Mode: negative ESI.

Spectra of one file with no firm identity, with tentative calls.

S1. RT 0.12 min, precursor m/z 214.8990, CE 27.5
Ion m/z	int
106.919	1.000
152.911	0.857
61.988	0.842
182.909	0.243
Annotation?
Reads as inorganic or metal-containing ion. Estimated probability 0.65.

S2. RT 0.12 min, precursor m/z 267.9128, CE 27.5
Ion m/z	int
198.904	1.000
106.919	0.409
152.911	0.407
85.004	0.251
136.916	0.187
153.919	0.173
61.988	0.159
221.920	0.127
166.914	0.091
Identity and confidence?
Reads as inorganic or metal-containing ion. Estimated probability 0.80.

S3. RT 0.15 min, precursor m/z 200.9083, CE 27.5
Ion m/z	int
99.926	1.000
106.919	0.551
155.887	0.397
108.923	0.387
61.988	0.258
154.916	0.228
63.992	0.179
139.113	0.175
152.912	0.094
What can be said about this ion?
Reads as inorganic or metal-containing ion. Estimated probability 0.65.

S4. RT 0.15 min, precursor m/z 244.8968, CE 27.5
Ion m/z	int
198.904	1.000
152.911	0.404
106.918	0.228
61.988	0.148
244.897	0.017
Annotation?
Reads as inorganic or metal-containing ion. Estimated probability 0.80.

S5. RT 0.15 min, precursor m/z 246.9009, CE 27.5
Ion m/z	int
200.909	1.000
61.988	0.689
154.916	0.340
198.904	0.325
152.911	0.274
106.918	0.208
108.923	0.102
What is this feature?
Reads as inorganic or metal-containing ion. Estimated probability 0.80.

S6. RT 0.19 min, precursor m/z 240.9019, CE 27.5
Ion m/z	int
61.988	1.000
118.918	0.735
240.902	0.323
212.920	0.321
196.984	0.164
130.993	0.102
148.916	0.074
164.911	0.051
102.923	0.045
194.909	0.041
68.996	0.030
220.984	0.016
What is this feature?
Reads as inorganic or metal-containing ion. Estimated probability 0.80.

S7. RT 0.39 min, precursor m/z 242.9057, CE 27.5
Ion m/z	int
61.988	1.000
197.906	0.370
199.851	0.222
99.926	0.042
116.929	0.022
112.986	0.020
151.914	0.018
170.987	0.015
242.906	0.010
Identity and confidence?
Reads as inorganic or metal-containing ion. Estimated probability 0.80.

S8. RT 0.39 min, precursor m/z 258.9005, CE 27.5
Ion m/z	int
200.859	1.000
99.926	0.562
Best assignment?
Reads as inorganic or metal-containing ion. Estimated probability 0.80.

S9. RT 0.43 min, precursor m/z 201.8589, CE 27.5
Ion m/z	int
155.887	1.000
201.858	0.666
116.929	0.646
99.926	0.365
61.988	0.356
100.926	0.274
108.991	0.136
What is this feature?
Reads as inorganic or metal-containing ion. Estimated probability 0.65.

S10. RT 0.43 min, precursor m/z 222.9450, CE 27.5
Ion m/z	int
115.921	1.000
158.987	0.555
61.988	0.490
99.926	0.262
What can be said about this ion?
Reads as inorganic or metal-containing ion. Estimated probability 0.80.

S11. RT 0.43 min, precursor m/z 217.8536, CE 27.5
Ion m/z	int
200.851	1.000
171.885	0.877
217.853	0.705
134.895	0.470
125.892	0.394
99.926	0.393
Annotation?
Reads as inorganic or metal-containing ion. Estimated probability 0.65.

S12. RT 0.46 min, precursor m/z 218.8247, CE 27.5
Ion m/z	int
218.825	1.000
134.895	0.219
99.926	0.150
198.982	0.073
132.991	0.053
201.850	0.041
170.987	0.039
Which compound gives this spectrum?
Reads as inorganic or metal-containing ion. Estimated probability 0.80.

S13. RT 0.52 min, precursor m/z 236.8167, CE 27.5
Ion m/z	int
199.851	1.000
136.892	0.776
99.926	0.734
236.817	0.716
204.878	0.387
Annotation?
Reads as inorganic or metal-containing ion. Estimated probability 0.65.

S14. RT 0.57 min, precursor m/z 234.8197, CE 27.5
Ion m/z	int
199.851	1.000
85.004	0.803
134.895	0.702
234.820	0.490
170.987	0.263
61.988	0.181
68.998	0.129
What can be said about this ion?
Reads as inorganic or metal-containing ion. Estimated probability 0.80.

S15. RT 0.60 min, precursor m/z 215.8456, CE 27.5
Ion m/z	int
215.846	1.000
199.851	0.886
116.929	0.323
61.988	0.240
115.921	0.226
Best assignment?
Reads as inorganic or metal-containing ion. Estimated probability 0.65.

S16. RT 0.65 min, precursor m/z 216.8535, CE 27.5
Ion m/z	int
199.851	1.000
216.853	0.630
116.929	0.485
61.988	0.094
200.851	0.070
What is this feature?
Reads as inorganic or metal-containing ion. Estimated probability 0.80.

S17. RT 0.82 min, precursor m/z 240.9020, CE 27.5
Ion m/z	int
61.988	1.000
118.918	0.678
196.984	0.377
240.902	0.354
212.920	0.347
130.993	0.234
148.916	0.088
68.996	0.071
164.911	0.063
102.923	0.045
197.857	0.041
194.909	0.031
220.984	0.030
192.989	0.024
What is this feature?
Reads as inorganic or metal-containing ion. Estimated probability 0.80.

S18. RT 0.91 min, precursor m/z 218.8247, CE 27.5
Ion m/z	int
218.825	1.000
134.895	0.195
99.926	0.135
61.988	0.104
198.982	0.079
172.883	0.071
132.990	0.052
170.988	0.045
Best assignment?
Reads as inorganic or metal-containing ion. Estimated probability 0.80.

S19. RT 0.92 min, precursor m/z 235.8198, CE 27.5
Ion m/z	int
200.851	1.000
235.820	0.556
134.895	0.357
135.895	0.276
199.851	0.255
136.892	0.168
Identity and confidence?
Reads as inorganic or metal-containing ion. Estimated probability 0.65.

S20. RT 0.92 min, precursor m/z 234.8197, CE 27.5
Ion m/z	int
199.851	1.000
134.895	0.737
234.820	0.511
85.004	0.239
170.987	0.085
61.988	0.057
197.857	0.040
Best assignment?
Reads as inorganic or metal-containing ion. Estimated probability 0.80.

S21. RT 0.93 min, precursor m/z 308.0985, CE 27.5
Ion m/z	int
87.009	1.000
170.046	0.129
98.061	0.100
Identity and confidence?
Likely N-acetylneuraminate, CC(=O)NC1C(O)CC(O)(C(=O)O)OC1C(O)C(O)CO (C11H19NO9, [M-H]-). Class: Organooxygen compounds. Estimated probability 0.80.
Peak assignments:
  m/z 87.009 C3H3O3-
  m/z 98.061 C5H8NO-
  m/z 170.046 C7H8NO4-
Structure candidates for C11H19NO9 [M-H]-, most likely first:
  N-acetylneuraminate, CC(=O)NC1C(O)CC(O)(C(=O)O)OC1C(O)C(O)CO 0.80
  Aceneuramic acid, CC(=O)NC(C(O)CC(=O)C(=O)O)C(O)C(O)C(O)CO 0.08
  something else 0.12

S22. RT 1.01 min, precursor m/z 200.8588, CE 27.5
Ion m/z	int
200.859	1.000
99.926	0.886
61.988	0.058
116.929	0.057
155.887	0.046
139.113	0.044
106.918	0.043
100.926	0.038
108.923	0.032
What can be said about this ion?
Reads as inorganic or metal-containing ion. Estimated probability 0.80.

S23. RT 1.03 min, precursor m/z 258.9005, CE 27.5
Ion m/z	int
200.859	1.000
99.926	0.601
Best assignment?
Reads as inorganic or metal-containing ion. Estimated probability 0.80.

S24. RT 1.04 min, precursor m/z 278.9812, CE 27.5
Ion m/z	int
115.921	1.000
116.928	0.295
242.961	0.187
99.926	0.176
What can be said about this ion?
Reads as inorganic or metal-containing ion. Estimated probability 0.65.

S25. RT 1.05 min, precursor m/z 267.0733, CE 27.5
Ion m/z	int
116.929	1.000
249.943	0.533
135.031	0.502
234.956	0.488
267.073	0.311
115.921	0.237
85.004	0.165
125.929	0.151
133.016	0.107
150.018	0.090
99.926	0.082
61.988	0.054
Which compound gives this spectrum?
Losses from the precursor: C5H8O4 to 135.031.

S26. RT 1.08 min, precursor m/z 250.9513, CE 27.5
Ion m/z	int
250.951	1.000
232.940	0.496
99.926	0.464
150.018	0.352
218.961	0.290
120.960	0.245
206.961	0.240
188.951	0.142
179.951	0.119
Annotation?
Reads as inorganic or metal-containing ion. Estimated probability 0.80.

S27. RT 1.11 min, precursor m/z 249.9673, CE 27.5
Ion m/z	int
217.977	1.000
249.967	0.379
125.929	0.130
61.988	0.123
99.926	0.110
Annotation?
Reads as inorganic or metal-containing ion. Estimated probability 0.65.

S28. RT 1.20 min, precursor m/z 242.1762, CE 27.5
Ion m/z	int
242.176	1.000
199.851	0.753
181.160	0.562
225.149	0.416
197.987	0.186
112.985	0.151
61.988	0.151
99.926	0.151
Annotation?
Ion formula probably C13H24NO3-.

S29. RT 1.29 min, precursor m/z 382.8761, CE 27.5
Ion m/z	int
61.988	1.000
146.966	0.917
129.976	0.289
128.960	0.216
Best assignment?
Reads as inorganic or metal-containing ion. Estimated probability 0.65.
